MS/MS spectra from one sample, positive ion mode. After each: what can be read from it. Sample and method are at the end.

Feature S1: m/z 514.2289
- 182.1542 ... 100 (C11H20NO+)
- 465.1794 ... 79
- 387.1459 ... 77 (C21H23O7+)
- 401.1606 ... 67 (C22H25O7+)
- 419.1745 ... 67
- 447.1672 ... 64 (C23H27O9+)
- 479.1934 ... 64 (C24H31O10+)
- 341.1388 ... 55
- 299.1278 ... 54
- 369.1335 ... 50 (C21H21O6+)
- 309.1127 ... 50
- 327.1228 ... 48
- 281.1176 ... 46 (C18H17O3+)
- 461.1723 ... 45
Interpretation: Best ion formula, uncertain: C24H36NO11+. A better scan would help confirm this. Observed at 6.8 min.

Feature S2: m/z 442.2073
- 410.2281 ... 100
- 375.1436 ... 91
- 393.1547 ... 90 (C20H25O8+)
- 407.1700 ... 87 (C21H27O8+)
- 347.1494 ... 83 (C19H23O6+)
- 329.1386 ... 67 (C19H21O5+)
- 287.1280 ... 66
- 315.1228 ... 65 (C18H19O5+)
- 333.1332 ... 62 (C18H21O6+)
- 365.1599 ... 55 (C19H25O7+)
- 301.1435 ... 51 (C18H21O4+)
- 269.1173 ... 50
- 273.1123 ... 48
- 297.1124 ... 48 (C18H17O4+)
Interpretation: Likely formula C21H28O9 ([M+NH4]+, ion C21H32NO9+). Observed at 6.8 min.

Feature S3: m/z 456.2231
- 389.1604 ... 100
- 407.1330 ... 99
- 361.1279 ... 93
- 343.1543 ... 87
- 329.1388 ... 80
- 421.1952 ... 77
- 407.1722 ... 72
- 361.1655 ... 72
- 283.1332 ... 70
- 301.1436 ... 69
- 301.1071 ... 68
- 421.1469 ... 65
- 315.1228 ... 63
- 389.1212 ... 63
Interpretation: Likely formula C22H30O9 ([M+NH4]+, ion C22H34NO9+). Observed at 6.8 min.

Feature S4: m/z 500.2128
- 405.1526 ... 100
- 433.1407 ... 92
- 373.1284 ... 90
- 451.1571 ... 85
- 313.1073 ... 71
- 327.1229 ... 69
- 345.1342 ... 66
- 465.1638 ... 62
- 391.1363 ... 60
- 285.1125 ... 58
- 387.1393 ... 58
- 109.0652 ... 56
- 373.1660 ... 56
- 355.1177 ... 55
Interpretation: Likely formula C23H30O11 ([M+NH4]+, ion C23H34NO11+). Observed at 6.8 min.

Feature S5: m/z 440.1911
- 422.1447 ... 100
- 391.1389 ... 62 (C20H23O8+)
- 345.1336 ... 57 (C19H21O6+)
- 405.1539 ... 55
- 405.1924 ... 53
- 408.2301 ... 45
- 363.1443 ... 45 (C19H23O7+)
- 423.1562 ... 45
- 373.1278 ... 42
- 285.1129 ... 41
- 327.1230 ... 41 (C19H19O5+)
- 373.1658 ... 41
- 327.1600 ... 40 (C20H23O4+)
- 313.1072 ... 37 (C18H17O5+)
Interpretation: Ion formula C21H30NO9+; adduct and structure open. Observed at 6.8 min.

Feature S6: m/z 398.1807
- 349.1277 ... 100
- 303.1227 ... 88 (C17H19O5+)
- 363.1429 ... 86
- 381.1535 ... 79
- 363.1811 ... 77
- 331.1171 ... 66
- 321.1332 ... 65 (C17H21O6+)
- 303.1590 ... 59 (C18H23O4+)
- 335.1487 ... 57
- 130.0864 ... 56
- 243.1016 ... 52
- 345.1698 ... 52
- 285.1485 ... 50 (C18H21O3+)
- 289.1071 ... 50 (C16H17O5+)
Interpretation: Ion formula C19H28NO8+; adduct and structure open. Observed at 6.9 min.

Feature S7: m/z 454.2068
- 419.1675 ... 100
- 387.1437 ... 97 (C21H23O7+)
- 405.1551 ... 96 (C21H25O8+)
- 359.1488 ... 94 (C20H23O6+)
- 327.1229 ... 70 (C19H19O5+)
- 437.1793 ... 68
- 341.1383 ... 65 (C20H21O5+)
- 313.1436 ... 60 (C19H21O4+)
- 377.1603 ... 55 (C20H25O7+)
- 299.1282 ... 55
- 345.1333 ... 50 (C19H21O6+)
- 391.1767 ... 49 (C21H27O7+)
- 253.1232 ... 42
- 401.1511 ... 42
Interpretation: Ion formula C22H32NO9+; adduct and structure open. Observed at 6.9 min.

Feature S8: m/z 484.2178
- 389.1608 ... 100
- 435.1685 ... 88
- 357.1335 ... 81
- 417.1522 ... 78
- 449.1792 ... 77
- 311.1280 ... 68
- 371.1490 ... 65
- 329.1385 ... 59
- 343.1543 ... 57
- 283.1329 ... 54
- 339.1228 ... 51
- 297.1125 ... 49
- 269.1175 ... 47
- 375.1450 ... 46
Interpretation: Ion formula C23H34NO10+; adduct and structure open. Observed at 6.9 min.

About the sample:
Source given for the study: environmental samples
Acquired on: Q Exactive
Study design: Dissolved organic matter from seawater collected during a student cruise in the California Current Ecosystem was extracted on PPL cartridges and profiled by LC-MS.
Sample: material: seawater dissolved organic matter; extract: solid-phase extraction, PPL cartridge; setting: California Current Ecosystem, open ocean
Study: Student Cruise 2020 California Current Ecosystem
